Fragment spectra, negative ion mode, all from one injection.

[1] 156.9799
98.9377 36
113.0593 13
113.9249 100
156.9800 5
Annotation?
Likely inorganic or metal-containing ion. tR 5.3 min. Energy setting: 21.5.

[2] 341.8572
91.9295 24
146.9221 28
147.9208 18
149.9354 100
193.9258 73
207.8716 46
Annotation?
Likely inorganic or metal-containing ion. tR 5.3 min. Energy setting: 21.5.

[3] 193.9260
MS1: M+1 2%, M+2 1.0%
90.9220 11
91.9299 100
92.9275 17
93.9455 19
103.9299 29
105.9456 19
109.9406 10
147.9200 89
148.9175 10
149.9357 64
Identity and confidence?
Likely inorganic or metal-containing ion. tR 5.3 min. Energy setting: 21.5.

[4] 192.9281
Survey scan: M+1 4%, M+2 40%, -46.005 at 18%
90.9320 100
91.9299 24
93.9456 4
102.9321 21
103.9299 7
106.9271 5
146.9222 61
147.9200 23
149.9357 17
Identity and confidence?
Likely inorganic or metal-containing ion. tR 5.3 min. Energy setting: 21.5.

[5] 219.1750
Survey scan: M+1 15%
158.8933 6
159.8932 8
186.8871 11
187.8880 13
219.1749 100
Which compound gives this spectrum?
Likely inorganic or metal-containing ion. tR 5.3 min. Energy setting: 21.5.

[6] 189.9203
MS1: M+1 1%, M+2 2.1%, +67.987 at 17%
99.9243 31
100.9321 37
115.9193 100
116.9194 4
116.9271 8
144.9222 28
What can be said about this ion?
Likely inorganic or metal-containing ion. tR 5.3 min. Energy setting: 21.5.

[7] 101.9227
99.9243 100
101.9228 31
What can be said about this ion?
Likely inorganic or metal-containing ion. This scan alone may not settle the call. The spectrum may be mixed. tR 5.3 min. Energy setting: 21.5.

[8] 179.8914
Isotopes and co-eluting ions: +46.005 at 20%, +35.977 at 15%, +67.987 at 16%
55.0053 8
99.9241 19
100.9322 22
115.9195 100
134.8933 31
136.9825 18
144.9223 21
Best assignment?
Likely inorganic or metal-containing ion. tR 5.3 min. Energy setting: 21.5.

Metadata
Organism: Solanum lycopersicum
MS platform: Thermo Q Exactive Plus Orbitrap
Extract: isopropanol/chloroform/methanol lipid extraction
Treatment: control (no waterlogging)
Strain: Moneymaker
Material: roots
Method: C30 reversed phase, negative mode
Sample: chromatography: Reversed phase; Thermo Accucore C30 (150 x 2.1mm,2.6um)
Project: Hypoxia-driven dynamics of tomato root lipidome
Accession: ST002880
